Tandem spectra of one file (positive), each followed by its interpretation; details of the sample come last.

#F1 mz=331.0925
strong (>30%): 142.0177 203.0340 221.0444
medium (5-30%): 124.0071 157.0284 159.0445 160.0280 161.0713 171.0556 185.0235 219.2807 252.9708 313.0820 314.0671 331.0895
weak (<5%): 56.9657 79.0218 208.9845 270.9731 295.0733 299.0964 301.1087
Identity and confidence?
Likely calcium adduct ion: CaC10H19N4O6+. (p = 0.59). Retention time: 0.7 min.

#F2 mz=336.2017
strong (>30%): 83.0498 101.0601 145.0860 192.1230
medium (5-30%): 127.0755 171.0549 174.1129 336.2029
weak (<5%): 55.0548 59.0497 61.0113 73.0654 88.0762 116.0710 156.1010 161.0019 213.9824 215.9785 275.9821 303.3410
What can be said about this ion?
Best ion formula, uncertain: C15H30NO7+. (p = 0.80). Retention time: 0.7 min.
Fragment ions: 336.2029: C15H30NO7+ (precursor); 192.1230: C8H18NO4+ loss of C7H12O3; 174.1129: C8H16NO3+ loss of C7H14O4; 145.0860: C7H13O3+ loss of C8H17NO4; 127.0755: C7H11O2+; 101.0601: C5H9O2+; 83.0498: C5H7O+

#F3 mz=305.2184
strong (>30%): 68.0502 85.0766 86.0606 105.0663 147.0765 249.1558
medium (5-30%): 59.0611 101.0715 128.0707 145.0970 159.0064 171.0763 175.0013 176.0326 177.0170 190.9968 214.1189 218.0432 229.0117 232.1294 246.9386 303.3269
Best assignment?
Ion C13H29N4O4+, likely [M+H]+ of C13H28N4O4; structure open. (p = 0.75). Retention time: 0.7 min.
Fragment ions: 249.1558: C9H21N4O4+ loss of C4H8; 232.1294: C9H18N3O4+ loss of C4H11N; 147.0765: C5H11N2O3+ loss of C8H18N2O; 145.0970: C6H13N2O2+ loss of C7H16N2O2; 128.0707: C6H10NO2+ loss of C7H19N3O2; 105.0663: C3H9N2O2+; 101.0715: C4H9N2O+; 86.0606: C4H8NO+; 85.0766: C4H9N2+; 68.0502: C4H6N+; 59.0611: C2H7N2+

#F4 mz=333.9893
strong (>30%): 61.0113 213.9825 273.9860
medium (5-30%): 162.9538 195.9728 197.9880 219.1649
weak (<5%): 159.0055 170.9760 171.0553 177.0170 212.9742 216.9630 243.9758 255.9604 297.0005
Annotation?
Likely inorganic or metal-containing ion. (p = 0.80). Retention time: 0.8 min.

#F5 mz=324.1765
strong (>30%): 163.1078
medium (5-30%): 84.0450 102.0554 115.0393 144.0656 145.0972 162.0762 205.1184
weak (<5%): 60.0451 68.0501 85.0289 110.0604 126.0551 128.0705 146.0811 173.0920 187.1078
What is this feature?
Ion C12H26N3O7+, likely [M+H]+ of C12H25N3O7; structure open. Likely class: Organooxygen compounds. (p = 0.99). Retention time: 0.8 min.
Chance of each structure for C12H25N3O7 [M+H]+: 4-O-(6-Amino-6-deoxy-glucopyranosyl)-2-deoxy-streptamine, NCC1OC(OC2C(N)CC(N)C(O)C2O)C(O)C(O)C1O 27%; Paromamine, NC1CC(N)C(OC2OC(CO)C(O)C(O)C2N)C(O)C1O 21%; Tobramycin, fragment AB or degraded, NC1CC(N)C(OC2OC(CO)C(O)C(N)C2O)C(O)C1O 10%; not listed 42%
Fragment ions: 205.1184: C8H17N2O4+ loss of C4H9NO3; 163.1078: C6H15N2O3+ loss of C6H11NO4; 162.0762: C6H12NO4+ loss of C6H14N2O3; 145.0972: C6H13N2O2+ loss of C6H13NO5; 144.0656: C6H10NO3+ loss of C6H16N2O4; 115.0393: C5H7O3+; 102.0554: C4H8NO2+; 84.0450: C4H6NO+; 68.0501: C4H6N+

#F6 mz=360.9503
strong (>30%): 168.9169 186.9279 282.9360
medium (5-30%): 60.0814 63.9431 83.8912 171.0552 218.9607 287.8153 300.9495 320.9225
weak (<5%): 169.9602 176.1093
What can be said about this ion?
Likely inorganic or metal-containing ion. (p = 0.65). Retention time: 0.8 min.

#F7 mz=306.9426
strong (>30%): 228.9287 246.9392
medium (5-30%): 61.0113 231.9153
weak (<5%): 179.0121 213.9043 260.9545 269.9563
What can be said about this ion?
Likely inorganic or metal-containing ion. (p = 0.80). Retention time: 0.8 min.

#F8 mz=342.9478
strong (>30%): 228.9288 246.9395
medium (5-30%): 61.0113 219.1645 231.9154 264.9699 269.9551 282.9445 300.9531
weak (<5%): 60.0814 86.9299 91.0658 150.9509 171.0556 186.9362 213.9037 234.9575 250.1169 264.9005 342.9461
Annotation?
Likely inorganic or metal-containing ion. (p = 0.65). Retention time: 0.8 min.

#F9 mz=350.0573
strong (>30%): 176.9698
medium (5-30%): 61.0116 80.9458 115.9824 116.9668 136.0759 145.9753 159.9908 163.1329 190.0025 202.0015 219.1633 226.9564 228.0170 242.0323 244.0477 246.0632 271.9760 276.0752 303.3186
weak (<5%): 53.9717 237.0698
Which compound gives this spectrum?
Fragments with one fitting formula: 136.0759 C8H10NO+. Retention time: 0.9 min.

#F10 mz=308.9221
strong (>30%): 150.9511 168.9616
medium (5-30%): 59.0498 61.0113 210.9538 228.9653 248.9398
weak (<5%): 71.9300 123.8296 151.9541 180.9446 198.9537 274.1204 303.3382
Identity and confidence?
Likely inorganic or metal-containing ion. (p = 0.80). Retention time: 0.9 min.

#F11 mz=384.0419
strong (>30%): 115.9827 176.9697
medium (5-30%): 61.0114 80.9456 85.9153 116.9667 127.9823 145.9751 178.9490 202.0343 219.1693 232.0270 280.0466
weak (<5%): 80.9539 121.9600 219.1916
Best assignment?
Likely inorganic or metal-containing ion. (p = 0.65). Retention time: 1.0 min.

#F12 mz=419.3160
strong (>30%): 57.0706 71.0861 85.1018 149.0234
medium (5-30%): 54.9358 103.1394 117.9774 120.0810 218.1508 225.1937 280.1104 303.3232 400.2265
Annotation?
Ion C26H43O4+, likely [M+H]+ of C26H42O4; structure open. Likely class: Benzene and substituted derivatives. (p = 0.95). Retention time: 1.0 min.
Chance of each structure for C26H42O4 [M+H]+: Diisononyl phthalate, CC(C)CCCCCCOC(=O)c1ccccc1C(=O)OCCCCCCC(C)C 30%; Bis(3,5,5-trimethylhexyl) phthalate, CC(CCOC(=O)c1ccccc1C(=O)OCCC(C)CC(C)(C)C)CC(C)(C)C 5%; bis(2,4-dimethylheptyl) benzene-1,2-dicarboxylate, CCCC(C)CC(C)COC(=O)c1ccccc1C(=O)OCC(C)CC(C)CCC 3%; not listed 62%
Fragment ions: 149.0234: C8H5O3+; 85.1018: C6H13+; 71.0861: C5H11+; 57.0706: C4H9+

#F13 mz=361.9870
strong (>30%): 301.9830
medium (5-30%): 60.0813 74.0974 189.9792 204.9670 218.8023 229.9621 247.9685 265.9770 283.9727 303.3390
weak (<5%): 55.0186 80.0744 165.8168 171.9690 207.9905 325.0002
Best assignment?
Likely inorganic or metal-containing ion. (p = 0.80). Retention time: 1.2 min.

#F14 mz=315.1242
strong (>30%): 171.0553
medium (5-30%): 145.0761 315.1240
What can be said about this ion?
Ion C19H15N4O+, likely [M+H]+ of C19H14N4O; structure open. (p = 0.89). Retention time: 1.5 min.
Chance of each structure for C19H14N4O [M+H]+: 1,3-di(quinolin-6-yl)urea, O=C(Nc1ccc2ncccc2c1)Nc1ccc2ncccc2c1 27%; 1,3-di(quinolin-8-yl)urea, O=C(Nc1cccc2cccnc12)Nc1cccc2cccnc12 7%; 1,3-di(isoquinolin-5-yl)urea, O=C(Nc1cccc2cnccc12)Nc1cccc2cnccc12 4%; 1,3-di(quinolin-5-yl)urea, O=C(Nc1cccc2ncccc12)Nc1cccc2ncccc12 3%; not listed 59%
Fragment ions: 315.1240: C19H15N4O+ (precursor); 171.0553: C10H7N2O+ loss of C9H8N2; 145.0761: C9H9N2+ loss of C10H6N2O

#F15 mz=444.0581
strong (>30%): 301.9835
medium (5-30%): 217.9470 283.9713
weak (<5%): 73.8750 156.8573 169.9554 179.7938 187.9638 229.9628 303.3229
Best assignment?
Likely inorganic or metal-containing ion. (p = 0.80). Retention time: 1.6 min.

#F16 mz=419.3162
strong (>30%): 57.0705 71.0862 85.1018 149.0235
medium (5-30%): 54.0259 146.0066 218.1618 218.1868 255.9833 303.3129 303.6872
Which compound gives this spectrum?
Ion C26H43O4+, likely [M+H]+ of C26H42O4; structure open. Likely class: Benzene and substituted derivatives. (p = 0.96). Retention time: 1.7 min.
Chance of each structure for C26H42O4 [M+H]+: Diisononyl phthalate, CC(C)CCCCCCOC(=O)c1ccccc1C(=O)OCCCCCCC(C)C 30%; Bis(3,5,5-trimethylhexyl) phthalate, CC(CCOC(=O)c1ccccc1C(=O)OCCC(C)CC(C)(C)C)CC(C)(C)C 5%; bis(2,4-dimethylheptyl) benzene-1,2-dicarboxylate, CCCC(C)CC(C)COC(=O)c1ccccc1C(=O)OCC(C)CC(C)CCC 3%; not listed 62%
Fragment ions: 149.0235: C8H5O3+; 85.1018: C6H13+; 71.0862: C5H11+; 57.0705: C4H9+

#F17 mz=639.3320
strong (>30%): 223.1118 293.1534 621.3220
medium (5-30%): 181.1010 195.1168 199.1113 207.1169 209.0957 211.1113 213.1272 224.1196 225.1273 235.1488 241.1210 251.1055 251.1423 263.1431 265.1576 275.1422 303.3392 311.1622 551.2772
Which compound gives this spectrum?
Best ion formula, uncertain: C40H47O7+. (p = 0.66). Retention time: 1.9 min.
Chance of each structure for C40H46O7 [M+H]+: Biskallolide A, C=C(C)C1CCC2=CC(OC2=O)C(C(=C)C)c2cc(C)c(o2)C1OC1c2oc(cc2C)C(C(=C)C)C2C=C(CCC1C(=C)C)C(=O)O2 38%; C=C(C)C1CCC2=CC(OC2=O)C(=C(C)C)c2cc(C)c(o2)C1OC1c2oc(cc2C)C(=C(C)C)C2C=C(CCC1C(=C)C)C(=O)O2 12%; not listed 50%
Fragment ions: 621.3220: C40H45O6+ loss of H2O; 293.1534: C20H21O2+; 263.1431: C19H19O+; 235.1488: C18H19+; 225.1273: C16H17O+; 224.1196: C16H16O+•; 223.1118: C16H15O+; 213.1272: C15H17O+; 211.1113: C15H15O+; 209.0957: C15H13O+; 207.1169: C16H15+; 199.1113: C14H15O+; 195.1168: C15H15+; 181.1010: C14H13+

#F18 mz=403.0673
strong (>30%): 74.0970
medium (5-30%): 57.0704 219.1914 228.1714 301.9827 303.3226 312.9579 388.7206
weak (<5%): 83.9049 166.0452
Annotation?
Fragments with one fitting formula: 74.0970 C4H12N+, 57.0704 C4H9+. Ranked ion formulas (unconfirmed): C23H16ClN2OS+ (score 0.20, explains 54%). Retention time: 2.0 min.

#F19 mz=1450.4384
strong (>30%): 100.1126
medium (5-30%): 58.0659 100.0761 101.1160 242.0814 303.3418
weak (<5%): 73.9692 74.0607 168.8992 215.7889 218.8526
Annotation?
Best ion formula, uncertain: C66H76Cl2N9O24+. The selected precursor is its M+2 isotope peak. (p = 0.82). Retention time: 2.3 min.

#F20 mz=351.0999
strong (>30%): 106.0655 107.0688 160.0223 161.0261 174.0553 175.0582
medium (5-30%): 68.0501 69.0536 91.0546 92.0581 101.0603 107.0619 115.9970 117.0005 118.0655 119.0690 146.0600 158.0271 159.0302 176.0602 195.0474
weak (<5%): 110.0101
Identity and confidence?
Fragments with one fitting formula: 118.0655 C8H8N+, 106.0655 C7H8N+, 91.0546 C7H7+. Retention time: 2.5 min.

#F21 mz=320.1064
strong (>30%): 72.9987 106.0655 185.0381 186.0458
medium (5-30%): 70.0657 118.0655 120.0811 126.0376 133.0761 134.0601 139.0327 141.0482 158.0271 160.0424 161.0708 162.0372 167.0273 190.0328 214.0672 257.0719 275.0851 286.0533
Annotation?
Ion C15H18N3O3S+, likely [M+H]+ of C15H17N3O3S; structure open. (p = 0.88). Retention time: 2.5 min.
Fragment ions: 275.0851: C14H15N2O2S+ loss of CH3NO; 190.0328: C10H8NOS+ loss of C5H10N2O2; 186.0458: C7H10N2O2S+•; 185.0381: C7H9N2O2S+ loss of C8H9NO; 167.0273: C7H7N2OS+ loss of C8H11NO2; 162.0372: C9H8NS+ loss of C6H10N2O3; 161.0708: C9H9N2O+ loss of C6H9NO2S; 160.0424: C6H10NO2S+ loss of C9H8N2O; 158.0271: C6H8NO2S+ loss of C9H10N2O; 141.0482: C6H9N2S+ loss of C9H9NO3; 139.0327: C6H7N2S+ loss of C9H11NO3; 134.0601: C8H8NO+ loss of C7H10N2O2S; 133.0761: C8H9N2+ loss of C7H9NO3S; 126.0376: C6H8NS+ loss of C9H10N2O3; 120.0811: C8H10N+; 118.0655: C8H8N+; 106.0655: C7H8N+; 70.0657: C4H8N+

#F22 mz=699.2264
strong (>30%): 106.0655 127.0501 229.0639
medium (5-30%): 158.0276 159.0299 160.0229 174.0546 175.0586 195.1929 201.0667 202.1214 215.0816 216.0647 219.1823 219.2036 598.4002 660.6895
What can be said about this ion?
Best ion formula, uncertain: C32H39N6O8S2+. (p = 0.51). Retention time: 2.5 min.
Chance of each structure for C32H38N6O8S2 [M+H]+: CC1(C)SC(C(NC(=O)C(N)c2ccccc2)C(=O)NC(C(=O)NC2C(=O)N3C2SC(C)(C)C3C(=O)O)c2ccccc2)NC1C(=O)O 44%; not listed 56%
Fragment ions: 229.0639: C9H13N2O3S+; 219.1823: C9H23N4O2+; 216.0647: C4H14N3O5S+; 201.0667: C11H9N2O2+; 174.0546: C10H8NO2+; 158.0276: C6H8NO2S+; 127.0501: C5H7N2O2+; 106.0655: C7H8N+

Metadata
MS platform: Q Exactive HF
Study design: A mixture of known natural products was analysed to compare data-dependent MS/MS acquisition with all-ion fragmentation on the same instrument. The runs differ only in acquisition mode.
Preparation in this study: Mixture of known natural product standards analysed on a Q Exactive HF with DDA MS/MS or all-ion fragmentation.
Run type: standard
Method: data dependent acquisition MS/MS (DDA), Q Exactive HF
Material: mixture of known natural products
Title: DDA MS/MS and AIF of a mixture of known Natural Products.
